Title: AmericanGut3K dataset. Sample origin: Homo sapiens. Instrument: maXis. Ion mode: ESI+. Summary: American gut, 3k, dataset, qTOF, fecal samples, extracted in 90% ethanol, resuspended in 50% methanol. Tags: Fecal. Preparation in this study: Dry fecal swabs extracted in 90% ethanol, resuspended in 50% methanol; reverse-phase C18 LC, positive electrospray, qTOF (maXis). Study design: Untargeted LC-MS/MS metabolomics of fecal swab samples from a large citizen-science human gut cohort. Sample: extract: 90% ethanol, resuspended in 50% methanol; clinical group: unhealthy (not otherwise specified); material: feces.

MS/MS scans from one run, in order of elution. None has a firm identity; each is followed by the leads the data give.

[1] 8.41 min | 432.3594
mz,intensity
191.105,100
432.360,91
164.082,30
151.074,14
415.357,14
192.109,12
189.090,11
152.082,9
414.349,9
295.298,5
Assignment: Tentative formulas, best first: C24H51NO3P+ (score 0.09, explains 90%). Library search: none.

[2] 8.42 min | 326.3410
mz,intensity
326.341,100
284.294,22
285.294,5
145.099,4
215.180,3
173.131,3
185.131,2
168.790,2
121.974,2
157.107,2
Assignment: Ion formula probably C21H44NO+. Estimated probability 0.83.
Annotated peaks: 326.341 C21H44NO+ precursor; 284.294 C18H38NO+ (loss of C3H6)

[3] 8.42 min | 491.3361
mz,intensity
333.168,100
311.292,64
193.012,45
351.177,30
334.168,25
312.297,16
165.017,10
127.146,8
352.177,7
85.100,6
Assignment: Ion formula probably C29H47O6+. This scan alone may not settle the call. Estimated probability 0.76.
Annotated peaks: 351.177 C19H27O6+; 333.168 C19H25O5+; 311.292 C20H39O2+; 193.012 C9H5O5+; 165.017 C8H5O4+; 85.100 C6H13+

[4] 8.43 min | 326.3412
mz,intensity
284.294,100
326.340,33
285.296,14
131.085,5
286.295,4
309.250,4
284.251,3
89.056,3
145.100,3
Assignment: Ion formula probably C21H44NO+. Estimated probability 0.83.
Annotated peaks: 326.340 C21H44NO+ precursor; 284.294 C18H38NO+ (loss of C3H6)
Structure candidates for C21H43NO [M+H]+, most likely first: 9% N-propan-2-yloctadecanamide, CCCCCCCCCCCCCCCCCC(=O)NC(C)C; 4% 16-methyl-N-propan-2-ylheptadecanamide, CC(C)CCCCCCCCCCCCCCC(=O)NC(C)C; 87% none of these

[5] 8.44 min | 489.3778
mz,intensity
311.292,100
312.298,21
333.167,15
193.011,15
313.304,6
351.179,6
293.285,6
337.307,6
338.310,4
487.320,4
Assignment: Ion formula probably C27H53O7+. Estimated probability 0.55.
Annotated peaks: 337.307 C22H41O2+; 311.292 C20H39O2+; 293.285 C20H37O+

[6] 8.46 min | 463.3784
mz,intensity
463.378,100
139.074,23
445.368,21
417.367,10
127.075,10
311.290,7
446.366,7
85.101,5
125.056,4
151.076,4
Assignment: Ion formula probably C29H51O4+. Estimated probability 0.57.
Annotated peaks: 463.378 C29H51O4+ precursor; 445.368 C29H49O3+ (loss of H2O); 139.074 C8H11O2+; 127.075 C7H11O2+; 85.101 C6H13+

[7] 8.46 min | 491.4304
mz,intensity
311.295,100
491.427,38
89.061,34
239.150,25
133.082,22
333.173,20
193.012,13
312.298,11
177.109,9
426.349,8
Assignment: Ion formula C28H59O6+; adduct and structure open. This scan alone may not settle the call. Much of the strong signal is not assigned to this ion.

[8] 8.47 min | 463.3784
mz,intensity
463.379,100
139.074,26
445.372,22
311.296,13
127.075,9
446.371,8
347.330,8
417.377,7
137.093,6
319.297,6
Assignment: Ion formula probably C29H51O4+. Estimated probability 0.55.
Annotated peaks: 463.379 C29H51O4+ precursor; 347.330 C24H43O+; 319.297 C22H39O+; 139.074 C8H11O2+; 127.075 C7H11O2+

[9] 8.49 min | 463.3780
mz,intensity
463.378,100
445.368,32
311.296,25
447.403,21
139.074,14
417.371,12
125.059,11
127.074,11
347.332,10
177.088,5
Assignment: Ion formula probably C29H51O4+. Estimated probability 0.68.
Annotated peaks: 463.378 C29H51O4+ precursor; 445.368 C29H49O3+ (loss of H2O); 417.371 C28H49O2+ (loss of CH2O2); 139.074 C8H11O2+; 127.074 C7H11O2+; 125.059 C7H9O2+

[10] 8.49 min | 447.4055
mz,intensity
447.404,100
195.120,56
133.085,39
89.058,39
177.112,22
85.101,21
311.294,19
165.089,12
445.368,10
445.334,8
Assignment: Tentatively 2-[2-[2-(2-octadecoxyethoxy)ethoxy]ethoxy]ethanol, CCCCCCCCCCCCCCCCCCOCCOCCOCCOCCO or a related isomer (C26H54O5, [M+H]+). Likely class: Organooxygen compounds. Estimated probability 0.65.
Annotated peaks: 447.404 C26H55O5+ precursor; 195.120 C8H19O5+; 85.101 C6H13+
Structure candidates for C26H54O5 [M+H]+, most likely first: 65% 2-[2-[2-(2-octadecoxyethoxy)ethoxy]ethoxy]ethanol, CCCCCCCCCCCCCCCCCCOCCOCCOCCOCCO; 35% none of these

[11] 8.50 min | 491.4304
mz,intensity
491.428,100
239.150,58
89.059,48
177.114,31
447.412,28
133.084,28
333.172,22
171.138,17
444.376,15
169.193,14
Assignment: C28H59O6+; most likely C28H58O6 as [M+H]+. No structure assigned.

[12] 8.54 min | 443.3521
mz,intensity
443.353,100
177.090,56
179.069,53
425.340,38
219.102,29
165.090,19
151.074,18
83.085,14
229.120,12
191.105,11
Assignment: Ion formula probably C29H47O3+. Estimated probability 0.86.
Annotated peaks: 443.353 C29H47O3+ precursor; 425.340 C29H45O2+ (loss of H2O); 229.120 C15H17O2+; 191.105 C12H15O2+; 179.069 C10H11O3+; 177.090 C11H13O2+; 165.090 C10H13O2+; 151.074 C9H11O2+; 83.085 C6H11+
Structure candidates for C29H46O3 [M+H]+, most likely first: 22% CC(C)=CCCC(C)=CCCC(C)=CCCC(C)(O)CCc1c(C)c(O)c(C)c(C)c1O; 8% CC(C)=CCCC(C)=CCCC(C)=CCCC(C)(O)CCc1c(C)c(C)c(O)c(O)c1C; 7% CCC(C)=CCCC(C)=CCCC(C)=CCC(C)(O)CCc1c(C)c(O)c(C)c(C)c1O; 63% none of these

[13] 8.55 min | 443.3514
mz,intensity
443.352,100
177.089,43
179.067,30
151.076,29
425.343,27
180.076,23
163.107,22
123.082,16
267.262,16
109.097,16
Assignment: Ion formula C29H47O3+; adduct and structure open.

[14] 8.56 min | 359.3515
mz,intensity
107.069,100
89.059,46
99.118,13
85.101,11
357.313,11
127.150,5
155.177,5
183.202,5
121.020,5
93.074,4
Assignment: C22H47O3+; most likely C22H46O3 as [M+H]+. No structure assigned. This scan alone may not settle the call. Estimated probability 0.92.
Annotated peaks: 107.069 C4H11O3+; 99.118 C7H15+; 85.101 C6H13+
Structure candidates for C22H46O3 [M+H]+, most likely first: 46% 2-(2-octadecoxyethoxy)ethanol, CCCCCCCCCCCCCCCCCCOCCOCCO; 3% 2-[2-(16-methylheptadecoxy)ethoxy]ethanol, CC(C)CCCCCCCCCCCCCCCOCCOCCO; 3% 2-methoxy-3-octadecoxypropan-1-ol, CCCCCCCCCCCCCCCCCCOCC(CO)OC; 48% none of these

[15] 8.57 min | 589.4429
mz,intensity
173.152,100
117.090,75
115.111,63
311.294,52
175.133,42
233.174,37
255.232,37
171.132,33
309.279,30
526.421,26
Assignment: Ion formula probably C36H61O6+. This scan alone may not settle the call. Estimated probability 0.73.
Annotated peaks: 311.294 C20H39O2+; 309.279 C20H37O2+; 255.232 C16H31O2+; 233.174 C12H25O4+; 175.133 C9H19O3+; 173.152 C10H21O2+; 117.090 C6H13O2+; 115.111 C7H15O+

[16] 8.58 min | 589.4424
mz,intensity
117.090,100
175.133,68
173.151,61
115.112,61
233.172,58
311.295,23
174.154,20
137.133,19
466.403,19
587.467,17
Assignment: Ion formula probably C36H61O6+. This scan alone may not settle the call. Estimated probability 0.73.
Annotated peaks: 311.295 C20H39O2+; 233.172 C12H25O4+; 175.133 C9H19O3+; 173.151 C10H21O2+; 117.090 C6H13O2+; 115.112 C7H15O+

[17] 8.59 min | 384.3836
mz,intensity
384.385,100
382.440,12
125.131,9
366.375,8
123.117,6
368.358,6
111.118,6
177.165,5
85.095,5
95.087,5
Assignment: Ion formula probably C24H50NO2+.

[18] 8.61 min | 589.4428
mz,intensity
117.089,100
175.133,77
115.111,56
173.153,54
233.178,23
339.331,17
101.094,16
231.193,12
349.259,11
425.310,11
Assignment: Ion formula probably C36H61O6+. This scan alone may not settle the call. Estimated probability 0.74.
Annotated peaks: 349.259 C18H37O6+; 231.193 C13H27O3+; 175.133 C9H19O3+; 173.153 C10H21O2+; 117.089 C6H13O2+; 115.111 C7H15O+; 101.094 C6H13O+

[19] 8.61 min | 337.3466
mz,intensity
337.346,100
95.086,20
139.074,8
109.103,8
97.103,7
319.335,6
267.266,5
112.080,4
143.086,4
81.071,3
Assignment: Ion formula probably C23H45O+. This scan alone may not settle the call.

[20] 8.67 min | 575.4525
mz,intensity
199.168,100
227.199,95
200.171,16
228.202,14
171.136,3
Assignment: Likely CCCCCCCCCCCC(=O)OCCOCCOCCOCCOCCOC(=O)CCCCCCCCC or a close isomer (C32H62O8, [M+H]+). Likely class: Glycerolipids. Estimated probability 0.71.
Annotated peaks: 227.199 C14H27O2+; 199.168 C12H23O2+
Structure candidates for C32H62O8 [M+H]+, most likely first: 71% CCCCCCCCCCCC(=O)OCCOCCOCCOCCOCCOC(=O)CCCCCCCCC; 29% none of these

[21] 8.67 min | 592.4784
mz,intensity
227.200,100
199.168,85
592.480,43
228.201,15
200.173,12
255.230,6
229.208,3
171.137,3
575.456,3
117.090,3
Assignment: Ion formula probably C32H66NO8+. This ion alone may not settle the call. Estimated probability 0.81.
Annotated peaks: 592.480 C32H66NO8+ precursor; 255.230 C16H31O2+; 227.200 C14H27O2+; 199.168 C12H23O2+

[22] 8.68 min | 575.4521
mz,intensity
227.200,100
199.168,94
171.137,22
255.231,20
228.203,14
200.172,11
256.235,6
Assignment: Likely CCCCCCCCCCCC(=O)OCCOCCOCCOCCOCCOC(=O)CCCCCCCCC or a close isomer (C32H62O8, [M+H]+). Likely class: Glycerolipids. Estimated probability 0.71.
Annotated peaks: 255.231 C16H31O2+; 227.200 C14H27O2+; 199.168 C12H23O2+; 171.137 C10H19O2+
Structure candidates for C32H62O8 [M+H]+, most likely first: 71% CCCCCCCCCCCC(=O)OCCOCCOCCOCCOCCOC(=O)CCCCCCCCC; 29% none of these

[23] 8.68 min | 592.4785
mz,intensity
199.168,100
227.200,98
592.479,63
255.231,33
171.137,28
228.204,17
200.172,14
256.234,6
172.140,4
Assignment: Ion formula probably C32H66NO8+. This ion alone may not settle the call. Estimated probability 0.78.
Annotated peaks: 592.479 C32H66NO8+ precursor; 255.231 C16H31O2+; 227.200 C14H27O2+; 199.168 C12H23O2+; 171.137 C10H19O2+

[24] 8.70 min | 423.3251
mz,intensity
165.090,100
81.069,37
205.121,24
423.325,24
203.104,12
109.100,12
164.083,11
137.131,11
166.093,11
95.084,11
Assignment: Ion formula probably C29H43O2+. Likely class: Prenol lipids. Estimated probability 0.69.
Annotated peaks: 423.325 C29H43O2+ precursor; 205.121 C13H17O2+; 203.104 C13H15O2+; 165.090 C10H13O2+; 137.131 C10H17+; 109.100 C8H13+; 95.084 C7H11+; 81.069 C6H9+
Structure candidates, most likely first: 7% Vatiquinone, CC(C)=CCCC(C)=CCCC(C)=CCCC(C)(O)CCC1=C(C)C(=O)C(C)=C(C)C1=O as [M+H-H2O]+; 6% CC(C=CC1C(C)CCCC1(C)C)=CC=CC1(C)CCc2c(C)c(O)c(C)c(C)c2O1 as [M+H]+; 4% CC(C)=CCCC(C)=CCCC(C)=CC=CC1(C)CCc2c(C)c(O)c(C)c(C)c2O1 as [M+H]+ (in silico); 83% none of these

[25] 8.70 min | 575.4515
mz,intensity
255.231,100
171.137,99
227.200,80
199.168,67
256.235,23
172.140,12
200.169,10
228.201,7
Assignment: Ion formula probably C32H63O8+. Estimated probability 0.64.
Annotated peaks: 255.231 C16H31O2+; 227.200 C14H27O2+; 199.168 C12H23O2+; 171.137 C10H19O2+
Structure candidates for C32H62O8 [M+H]+, most likely first: 16% CCCCCCCCCCCCCC(=O)OCCOCCOCCOCCOCCOC(=O)CCCCCCC (in silico); 84% none of these

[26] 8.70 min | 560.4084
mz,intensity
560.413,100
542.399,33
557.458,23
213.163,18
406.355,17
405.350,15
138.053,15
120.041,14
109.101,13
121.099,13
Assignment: Losses from the precursor: H2O to 542.399. Fragments with one fitting formula: 109.101 C8H13+. No confident formula. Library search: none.

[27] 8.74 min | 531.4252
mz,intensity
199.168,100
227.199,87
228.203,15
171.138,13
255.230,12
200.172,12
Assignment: Ion formula probably C30H59O7+. Estimated probability 0.59.
Annotated peaks: 255.230 C16H31O2+; 227.199 C14H27O2+; 199.168 C12H23O2+; 171.138 C10H19O2+
Structure candidates for C30H58O7 [M+H]+, most likely first: 48% CCCCCCCCCCCC(=O)OCCOCCOCCOCCOC(=O)CCCCCCCCC; 52% none of these

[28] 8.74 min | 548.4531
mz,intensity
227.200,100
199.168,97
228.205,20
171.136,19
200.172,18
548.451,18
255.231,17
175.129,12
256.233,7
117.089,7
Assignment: Tentatively CCCCCCCCCCCC(=O)OCCOCCOCCOCCOC(=O)CCCCCCCCC or a related isomer (C30H58O7, [M+NH4]+). Likely class: Fatty Acyls. Estimated probability 0.53.
Annotated peaks: 548.451 C30H62NO7+ precursor; 255.231 C16H31O2+; 227.200 C14H27O2+; 199.168 C12H23O2+; 171.136 C10H19O2+
Structure candidates for C30H58O7 [M+NH4]+, most likely first: 53% CCCCCCCCCCCC(=O)OCCOCCOCCOCCOC(=O)CCCCCCCCC; 47% none of these

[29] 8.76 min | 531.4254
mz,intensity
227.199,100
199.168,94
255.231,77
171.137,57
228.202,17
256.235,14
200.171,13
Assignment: Ion formula probably C30H59O7+. Estimated probability 0.59.
Annotated peaks: 255.231 C16H31O2+; 227.199 C14H27O2+; 199.168 C12H23O2+; 171.137 C10H19O2+
Structure candidates for C30H58O7 [M+H]+, most likely first: 48% CCCCCCCCCCCC(=O)OCCOCCOCCOCCOC(=O)CCCCCCCCC; 52% none of these

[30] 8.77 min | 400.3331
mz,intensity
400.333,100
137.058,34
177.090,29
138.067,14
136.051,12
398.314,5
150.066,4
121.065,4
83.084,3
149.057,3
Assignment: Tentative formulas, best first: C23H47NO2P+ (score 0.10, explains 67%). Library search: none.
